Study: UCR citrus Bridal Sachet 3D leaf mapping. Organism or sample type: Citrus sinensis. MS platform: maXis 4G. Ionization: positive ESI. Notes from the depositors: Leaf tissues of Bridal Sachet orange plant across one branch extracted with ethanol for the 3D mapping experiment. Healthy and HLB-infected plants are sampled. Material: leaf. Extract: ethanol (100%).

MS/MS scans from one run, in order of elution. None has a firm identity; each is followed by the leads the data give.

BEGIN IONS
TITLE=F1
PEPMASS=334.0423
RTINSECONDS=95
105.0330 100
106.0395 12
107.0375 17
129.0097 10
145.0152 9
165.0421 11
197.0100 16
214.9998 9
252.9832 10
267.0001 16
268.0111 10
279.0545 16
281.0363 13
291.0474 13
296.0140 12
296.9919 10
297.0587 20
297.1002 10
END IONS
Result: Unknown.

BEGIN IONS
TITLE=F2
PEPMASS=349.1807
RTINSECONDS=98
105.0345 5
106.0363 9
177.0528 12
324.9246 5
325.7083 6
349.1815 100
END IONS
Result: Tentative composition C14H30NaO8+. This ion alone may not settle the call.

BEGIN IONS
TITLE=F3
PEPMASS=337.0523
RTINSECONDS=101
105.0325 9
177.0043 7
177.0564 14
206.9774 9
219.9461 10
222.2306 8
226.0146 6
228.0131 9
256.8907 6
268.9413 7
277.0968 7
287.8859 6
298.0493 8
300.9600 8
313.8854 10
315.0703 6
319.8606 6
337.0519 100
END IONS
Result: The ion is C13H14NaO9+. This ion alone may not settle the call.

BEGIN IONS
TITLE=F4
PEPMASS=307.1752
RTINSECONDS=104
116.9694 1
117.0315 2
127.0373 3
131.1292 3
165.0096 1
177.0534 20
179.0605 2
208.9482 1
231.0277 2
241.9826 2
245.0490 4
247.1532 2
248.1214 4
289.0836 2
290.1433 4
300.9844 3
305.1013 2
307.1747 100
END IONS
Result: C15H23N4O3+; most likely C15H22N4O3 as [M+H]+. No structure assigned.
Peaks: 131.1292 = C5H15N4+ (loss of C10H8O3); 177.0534 = C10H9O3+ (loss of C5H14N4); 247.1532 = C13H19N4O+ (loss of C2H4O2); 307.1747 = C15H23N4O3+ precursor
Candidates for C15H22N4O3 [M+H]+, with the chance of each: Feruloyl agmatine, COc1cc(C=CC(=O)NCCCCNC(=N)N)ccc1O (0.15); none of these (0.85)

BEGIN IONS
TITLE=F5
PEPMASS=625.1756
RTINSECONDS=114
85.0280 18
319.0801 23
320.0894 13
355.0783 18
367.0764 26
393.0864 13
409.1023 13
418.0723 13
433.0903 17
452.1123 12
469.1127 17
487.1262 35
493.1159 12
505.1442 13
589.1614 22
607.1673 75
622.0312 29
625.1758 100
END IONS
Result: Tentative composition C28H33O16+.
Peaks: 85.0280 = C4H5O2+; 319.0801 = C16H15O7+; 355.0783 = C19H15O7+; 367.0764 = C20H15O7+; 393.0864 = C11H21O15+; 469.1127 = C17H25O15+ (loss of C11H8O); 607.1673 = C28H31O15+ (loss of H2O); 625.1758 = C28H33O16+ precursor

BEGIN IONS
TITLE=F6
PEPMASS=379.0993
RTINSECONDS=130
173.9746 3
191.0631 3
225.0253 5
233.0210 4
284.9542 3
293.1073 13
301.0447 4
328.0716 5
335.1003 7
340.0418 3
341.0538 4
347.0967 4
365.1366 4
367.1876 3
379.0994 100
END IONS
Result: The ion is C16H20NaO9+. This ion alone may not settle the call.

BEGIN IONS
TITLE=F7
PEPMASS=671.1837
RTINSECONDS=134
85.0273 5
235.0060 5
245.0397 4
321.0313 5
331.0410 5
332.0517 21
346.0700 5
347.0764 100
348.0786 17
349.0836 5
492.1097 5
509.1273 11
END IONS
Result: C29H35O18+; most likely C29H34O18 as [M+H]+. No structure assigned. Likely class: Flavonoids.
Peaks: 85.0273 = C4H5O2+; 235.0060 = C7H7O9+; 347.0764 = C17H15O8+; 509.1273 = C23H25O13+ (loss of C6H10O5)
Candidates for C29H34O18 [M+H]+, with the chance of each: COc1cc(-c2oc3cc(O)c(OC)c(O)c3c(=O)c2OC2OC(COC3OC(CO)C(O)C(O)C3O)C(O)C(O)C2O)ccc1O (0.08); Limocitrin 3-O-sophoroside, COc1cc(-c2oc3c(OC)c(O)cc(O)c3c(=O)c2OC2OC(CO)C(O)C(O)C2OC2OC(CO)C(O)C(O)C2O)ccc1O (0.03); COc1cc(-c2oc3c(OC)c(O)cc(O)c3c(=O)c2OC2OC(COC3OC(CO)C(O)C(O)C3O)C(O)C(O)C2O)ccc1O (in silico) (0.03); none of these (0.86)

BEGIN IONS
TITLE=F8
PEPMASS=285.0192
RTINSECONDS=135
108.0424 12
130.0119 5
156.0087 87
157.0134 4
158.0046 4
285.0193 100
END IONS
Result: Likely Sulfachloropyridazine, Nc1ccc(S(=O)(=O)Nc2ccc(Cl)nn2)cc1 (C10H9ClN4O2S, [M+H]+). Likely class: Benzene and substituted derivatives.
Candidates for C10H9ClN4O2S [M+H]+, with the chance of each: Sulfachloropyridazine, Nc1ccc(S(=O)(=O)Nc2ccc(Cl)nn2)cc1 (0.87); Sulfaclozine, Nc1ccc(S(=O)(=O)Nc2cncc(Cl)n2)cc1 (0.04); none of these (0.09)
